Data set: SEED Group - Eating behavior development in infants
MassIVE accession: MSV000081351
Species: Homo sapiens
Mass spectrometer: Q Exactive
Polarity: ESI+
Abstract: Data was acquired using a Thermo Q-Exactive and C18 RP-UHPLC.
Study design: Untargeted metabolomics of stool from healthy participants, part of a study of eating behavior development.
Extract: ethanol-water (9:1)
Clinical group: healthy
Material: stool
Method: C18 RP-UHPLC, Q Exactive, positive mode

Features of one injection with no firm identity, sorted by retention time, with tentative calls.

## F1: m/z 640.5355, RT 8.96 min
57.0703 25 C4H9+
59.0496 12 C3H7O+
71.0858 24 C5H11+
73.0651 8 C4H9O+
85.1013 18 C6H13+
89.0597 100
133.0859 55
177.1121 15
311.2938 24 C20H39O2+
312.2972 35
Best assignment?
[M+NH4]+ of C34H70O9; a weak lead is CCCCCCCCCCCCCCCCCCOCCOCCOCCOCCOCCOCCOCCOCCO or something close to it. Confidence 0.53.
Chance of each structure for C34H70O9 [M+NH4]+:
- CCCCCCCCCCCCCCCCCCOCCOCCOCCOCCOCCOCCOCCOCCO, p=0.53
- other, p=0.47

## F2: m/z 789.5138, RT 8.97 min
57.0340 31 C3H5O+
59.0496 53 C3H7O+
87.0437 7 C4H7O2+
89.0596 6 C4H9O2+
97.0651 7 C6H9O+
115.0755 14 C6H11O2+
117.0912 7 C6H13O2+
157.1221 15 C9H17O2+
485.3045 20
789.5157 100 precursor
What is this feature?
Likely formula C40H78O12 ([M+K]+, ion C40H78KO12+). This ion alone may not settle the call. Confidence 0.74.

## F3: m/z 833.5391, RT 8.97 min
57.0340 11 C3H5O+
59.0496 100 C3H7O+
72.0446 9
89.0596 11 C4H9O2+
117.0910 12 C6H13O2+
175.1329 10 C9H19O3+
495.2375 9
519.0810 8
817.8990 8
833.5446 23 precursor
Annotation?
Likely formula C42H82O13 ([M+K]+, ion C42H82KO13+). This ion alone may not settle the call. Confidence 0.86.

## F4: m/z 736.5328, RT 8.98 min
59.0495 23 C3H7O+
60.0448 16 C2H6NO+
101.0598 23 C5H9O2+
129.0913 13 C7H13O2+
215.1282 10 C11H19O4+
282.2788 11 C18H36NO+
283.2823 14
311.2939 12 C20H39O2+
555.5171 14
736.5336 100 precursor
Which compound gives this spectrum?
A weak lead: HexCer 34:2;O3, C40H75NO9, [M+Na]+. This ion alone may not settle the call. Confidence 0.52.

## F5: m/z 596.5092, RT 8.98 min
57.0703 23 C4H9+
71.0858 26 C5H11+
73.0650 7 C4H9O+
85.1013 19 C6H13+
89.0598 100
97.1012 8 C7H13+
133.0859 54
177.1122 14
311.2935 8 C20H39O2+
312.2969 14
Annotation?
[M+NH4]+ of C32H66O8; a weak lead is CCCCCCCCCCCCCCCCCCOCCOCCOCCOCCOCCOCCOCCO or something close to it. Class: Organooxygen compounds. Confidence 0.51.
Chance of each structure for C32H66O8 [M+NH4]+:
- CCCCCCCCCCCCCCCCCCOCCOCCOCCOCCOCCOCCOCCO, p=0.51
- other, p=0.49

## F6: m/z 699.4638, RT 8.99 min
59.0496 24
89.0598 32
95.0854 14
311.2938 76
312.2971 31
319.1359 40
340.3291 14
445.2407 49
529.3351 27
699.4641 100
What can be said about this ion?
Small ions: 95.0854 C7H11+, 89.0598 C4H9O2+, 59.0496 C3H7O+. Commonly read as 89.0598 (polyethylene glycol unit), though other structures fit.

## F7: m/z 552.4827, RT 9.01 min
57.0703 22 C4H9+
71.0858 25 C5H11+
85.1012 20 C6H13+
89.0597 100
133.0859 54
177.1120 14
262.2525 10 C18H32N+
283.1747 10 C12H27O7+
311.2937 13
312.2970 26
Annotation?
[M+NH4]+ of C30H62O7; a weak lead is CCCCCCCCCCCCCCCCCCOCCOCCOCCOCCOCCOCCO or something close to it. Confidence 0.65.
Chance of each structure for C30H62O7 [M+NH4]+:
- CCCCCCCCCCCCCCCCCCOCCOCCOCCOCCOCCOCCO, p=0.65
- other, p=0.35

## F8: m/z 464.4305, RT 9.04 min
57.0703 19 C4H9+
71.0858 20 C5H11+
85.1013 17 C6H13+
89.0597 100
107.0702 7 C4H11O3+
133.0859 37
151.0967 5 C6H15O4+
177.1118 8
195.1226 26 C8H19O5+
447.4037 17 C26H55O5+ loss of NH3
Identity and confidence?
[M+NH4]+ of C26H54O5; a weak lead is 2-[2-[2-(2-octadecoxyethoxy)ethoxy]ethoxy]ethanol, CCCCCCCCCCCCCCCCCCOCCOCCOCCOCCO or something close to it. Confidence 0.68.
Chance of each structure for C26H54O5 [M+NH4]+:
- 2-[2-[2-(2-octadecoxyethoxy)ethoxy]ethoxy]ethanol, CCCCCCCCCCCCCCCCCCOCCOCCOCCOCCO, p=0.68
- other, p=0.32

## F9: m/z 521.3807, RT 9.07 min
83.0103 1
89.0598 7
133.0861 5
339.3227 1
401.3384 8 C25H46NaO2+ loss of C4H8O4
461.3599 40 C27H50NaO4+ loss of C2H4O2
462.3630 6
521.3810 100 precursor
Annotation?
Likely formula C29H54O6 ([M+Na]+, ion C29H54NaO6+). A better scan would help confirm this. Confidence 0.90.

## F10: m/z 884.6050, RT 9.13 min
57.0340 18 C3H5O+
59.0496 100 C3H7O+
86.0600 10 C4H8NO+
87.0441 26 C4H7O2+
115.0756 12 C6H11O2+
117.0909 19 C6H13O2+
175.1330 7 C9H19O3+
227.2003 10 C14H27O2+
365.1040 8
884.6027 26 precursor
Which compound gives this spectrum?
A weak lead: Hex2Cer 34:1;O2, C46H87NO13, [M+Na]+. This ion alone may not settle the call. Confidence 0.67.

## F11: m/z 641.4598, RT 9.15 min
57.0340 9 C3H5O+
59.0496 17 C3H7O+
81.0313 5 C3H6NaO+
81.0698 3 C6H9+
89.0599 1
99.0803 1 C6H11O+
117.0911 4 C6H13O2+
157.1223 3 C9H17O2+
341.3333 1
641.4588 100 precursor
Best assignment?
Likely formula C34H66O9 ([M+Na]+, ion C34H66NaO9+). This ion alone may not settle the call. Confidence 0.83.

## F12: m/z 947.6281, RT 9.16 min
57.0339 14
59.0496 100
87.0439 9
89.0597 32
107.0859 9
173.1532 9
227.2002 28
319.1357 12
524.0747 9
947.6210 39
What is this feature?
Small ions: 107.0859 C8H11+, 89.0597 C4H9O2+, 87.0439 C4H7O2+, 59.0496 C3H7O+, 57.0339 C3H5O+. Commonly read as 89.0597 (polyethylene glycol unit), though other structures fit.

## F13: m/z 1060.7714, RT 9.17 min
57.0703 4 C4H9+
89.0597 4
95.0856 4
171.1380 6 C10H19O2+
199.1692 29 C12H23O2+
227.2007 100 C14H27O2+
228.2036 6
255.2317 28 C16H31O2+
283.2631 5 C18H35O2+
What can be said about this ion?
Likely formula C54H106O18 ([M+NH4]+, ion C54H110NO18+). Confidence 0.75.
Chance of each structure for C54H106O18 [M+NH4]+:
- CCCCCCCCCCCC(=O)OCCOCCOCCOCCOCCOCCOCCOCCOCCOCCOCCOCCOCCOCCOCCOC(=O)CCCCCCCCCCC (in silico), p=0.12
- CCCCCCCCCCCCCC(=O)OCCOCCOCCOCCOCCOCCOCCOCCOCCOCCOCCOCCOCCOCCOCCOC(=O)CCCCCCCCC (in silico), p=0.05
- other, p=0.83

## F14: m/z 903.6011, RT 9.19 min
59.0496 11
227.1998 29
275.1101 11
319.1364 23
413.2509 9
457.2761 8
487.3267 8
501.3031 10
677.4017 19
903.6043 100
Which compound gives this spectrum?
Small ions: 59.0496 C3H7O+.

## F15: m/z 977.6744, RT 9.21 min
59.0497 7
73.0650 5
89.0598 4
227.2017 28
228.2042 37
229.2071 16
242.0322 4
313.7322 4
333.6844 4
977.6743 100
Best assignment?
Ion formula probably C50H98NaO16+.

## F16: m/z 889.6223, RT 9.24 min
59.0494 4 C3H7O+
117.0906 3 C6H13O2+
200.8285 3
227.2006 6 C14H27O2+
285.2745 4
382.9943 3
463.7392 3
689.4467 13 C34H66NaO12+
880.0364 4
889.6245 100 precursor
Annotation?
[M+Na]+ of C46H90O14; a weak lead is CCCCCCCCCCCC(=O)OCCOCCOCCOCCOCCOCCOCCOCCOCCOCCOCCOC(=O)CCCCCCCCCCC or something close to it. A better scan would help confirm this. Confidence 0.51.
Chance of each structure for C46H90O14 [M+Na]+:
- CCCCCCCCCCCC(=O)OCCOCCOCCOCCOCCOCCOCCOCCOCCOCCOCCOC(=O)CCCCCCCCCCC, p=0.51
- other, p=0.49

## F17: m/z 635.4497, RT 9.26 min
59.0497 43 C3H7O+
81.0701 25 C6H9+
95.0854 12 C7H11+
109.1013 10 C8H13+
149.1317 8 C11H17+
455.3843 10 C29H52NaO2+ loss of C6H12O6
515.4065 46
540.9166 10
575.4308 47
635.4518 100 precursor
Identity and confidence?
Likely formula C35H64O8 ([M+Na]+, ion C35H64NaO8+). Confidence 0.70.

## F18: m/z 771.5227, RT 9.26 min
59.0497 26 C3H7O+
117.0911 7 C6H13O2+
227.2006 6 C14H27O2+
319.1361 12 C12H24NaO8+
363.1641 19
487.3242 16
501.3055 7
545.3305 66
546.3297 6
771.5239 100 precursor
Identity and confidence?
Ion formula probably C40H76NaO12+. Confidence 0.66.

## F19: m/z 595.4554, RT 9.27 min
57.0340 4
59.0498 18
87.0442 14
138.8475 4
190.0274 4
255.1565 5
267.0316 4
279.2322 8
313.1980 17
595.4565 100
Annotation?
Small ions: 87.0442 C4H7O2+, 59.0498 C3H7O+, 57.0340 C3H5O+.

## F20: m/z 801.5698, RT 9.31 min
57.0340 18 C3H5O+
59.0496 81 C3H7O+
81.0313 9 C3H6NaO+
87.0441 5 C4H7O2+
99.0807 4 C6H11O+
101.0598 4 C5H9O2+
115.0755 9 C6H11O2+
117.0910 17 C6H13O2+
175.1335 4 C9H19O3+
801.5704 100 precursor
Best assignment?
Likely formula C42H82O12 ([M+Na]+, ion C42H82NaO12+). This ion alone may not settle the call. Confidence 0.80.

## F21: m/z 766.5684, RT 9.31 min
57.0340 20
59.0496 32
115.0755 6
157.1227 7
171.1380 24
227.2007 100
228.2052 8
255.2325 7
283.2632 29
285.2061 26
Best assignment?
Small ions: 157.1227 C9H17O2+, 115.0755 C6H11O2+, 59.0496 C3H7O+, 57.0340 C3H5O+.

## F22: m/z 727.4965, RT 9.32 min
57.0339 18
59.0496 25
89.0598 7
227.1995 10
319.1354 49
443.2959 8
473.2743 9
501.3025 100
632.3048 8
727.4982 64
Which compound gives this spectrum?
Small ions: 89.0598 C4H9O2+, 59.0496 C3H7O+, 57.0339 C3H5O+.

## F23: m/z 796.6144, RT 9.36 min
171.1380 6 C10H19O2+
199.1692 18 C12H23O2+
227.2007 100 C14H27O2+
228.2039 5
255.2317 17 C16H31O2+
283.2626 5 C18H35O2+
Which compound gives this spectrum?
[M+NH4]+ of C42H82O12; a weak lead is CCCCCCCCCCCC(=O)OCCOCCOCCOCCOCCOCCOCCOCCOCCOC(=O)CCCCCCCCCCC or something close to it. Confidence 0.59.
Chance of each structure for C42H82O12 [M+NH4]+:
- CCCCCCCCCCCC(=O)OCCOCCOCCOCCOCCOCCOCCOCCOCCOC(=O)CCCCCCCCCCC, p=0.59
- CCCCCCCCCCCCCC(=O)OCCOCCOCCOCCOCCOCCOCCOCCOCCOC(=O)CCCCCCCCC (in silico), p=0.03
- other, p=0.38

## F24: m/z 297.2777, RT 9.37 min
57.0705 58 C4H9+
69.0702 83 C5H9+
71.0858 55 C5H11+
81.0700 79 C6H9+
83.0856 71 C6H11+
95.0854 100 C7H11+
97.1015 63 C7H13+
121.1012 66 C9H13+ loss of C10H24O2
135.1171 75 C10H15+ loss of C9H22O2
247.2420 62 C18H31+ loss of CH6O2
What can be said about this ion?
A weak lead: FA 18:1 methyl ester, C19H36O2, [M+H]+. Confidence 0.65.

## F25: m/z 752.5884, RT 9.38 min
199.1693 12 C12H23O2+
227.2007 100 C14H27O2+
228.2041 7
255.2318 11 C16H31O2+
Identity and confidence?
[M+NH4]+ of C40H78O11; a weak lead is CCCCCCCCCCCC(=O)OCCOCCOCCOCCOCCOCCOCCOCCOC(=O)CCCCCCCCCCC or something close to it. Confidence 0.52.
Chance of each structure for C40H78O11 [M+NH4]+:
- CCCCCCCCCCCC(=O)OCCOCCOCCOCCOCCOCCOCCOCCOC(=O)CCCCCCCCCCC, p=0.52
- CCCCCCCCCCCCCC(=O)OCCOCCOCCOCCOCCOCCOCCOCCOC(=O)CCCCCCCCC (in silico), p=0.06
- other, p=0.42

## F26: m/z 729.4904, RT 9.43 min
57.0340 21 C3H5O+
59.0496 100 C3H7O+
81.0311 15
81.0702 5 C6H9+
87.0441 8 C4H7O2+
117.0910 21 C6H13O2+
175.1332 8 C9H19O3+
227.2014 7 C14H27O2+
371.7670 6
729.4964 42 precursor
What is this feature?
Ion formula probably C38H74KO10+. This ion alone may not settle the call. Confidence 0.57.

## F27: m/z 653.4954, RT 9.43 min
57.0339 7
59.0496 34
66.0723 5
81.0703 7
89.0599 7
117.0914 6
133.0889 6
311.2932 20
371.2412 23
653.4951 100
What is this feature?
Small ions: 117.0914 C6H13O2+, 89.0599 C4H9O2+, 81.0703 C6H9+, 59.0496 C3H7O+, 57.0339 C3H5O+. Commonly read as 89.0599 (polyethylene glycol unit), though other structures fit. Ranked ion formulas (unconfirmed): C38H69O8+, score 0.42.

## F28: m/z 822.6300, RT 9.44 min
57.0706 5 C4H9+
59.0496 21 C3H7O+
89.0599 4
95.0856 5 C7H11+
117.0910 5 C6H13O2+
171.1380 100 C10H19O2+
227.2012 8 C14H27O2+
255.2330 5 C16H31O2+
309.2782 62 C20H37O2+
310.2806 8
Annotation?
Ion formula probably C44H88NO12+. Confidence 0.66.

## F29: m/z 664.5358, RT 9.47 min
57.0703 3
171.1380 35 C10H19O2+
199.1692 17 C12H23O2+
227.2008 100 C14H27O2+
228.2041 6
255.2318 16 C16H31O2+
283.2627 30 C18H35O2+
Annotation?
[M+NH4]+ of C36H70O9; a weak lead is CCCCCCCCCCCCCCCC(=O)OCCOCCOCCOCCOCCOCCOC(=O)CCCCCCC or something close to it. Confidence 0.52.
Chance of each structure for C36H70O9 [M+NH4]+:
- CCCCCCCCCCCCCCCC(=O)OCCOCCOCCOCCOCCOCCOC(=O)CCCCCCC, p=0.29
- CCCCCCCCCCCC(=O)OCCOCCOCCOCCOCCOCCOC(=O)CCCCCCCCCCC, p=0.28
- CCCCCCCCCCCCCC(=O)OCCOCCOCCOCCOCCOCCOC(=O)CCCCCCCCC (in silico), p=0.04
- other, p=0.39

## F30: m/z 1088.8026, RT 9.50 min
57.0704 5 C4H9+
81.0700 3
89.0598 7 C4H9O2+
95.0856 5 C7H11+
199.1693 43 C12H23O2+
227.2008 100 C14H27O2+
228.2042 5
255.2318 99 C16H31O2+
256.2366 5
283.2628 38 C18H35O2+
Identity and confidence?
Ion formula probably C56H114NO18+. Confidence 0.58.
Chance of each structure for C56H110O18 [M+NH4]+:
- CCCCCCCCCCCCCC(=O)OCCOCCOCCOCCOCCOCCOCCOCCOCCOCCOCCOCCOCCOCCOCCOC(=O)CCCCCCCCCCC (in silico), p=0.18
- other, p=0.82
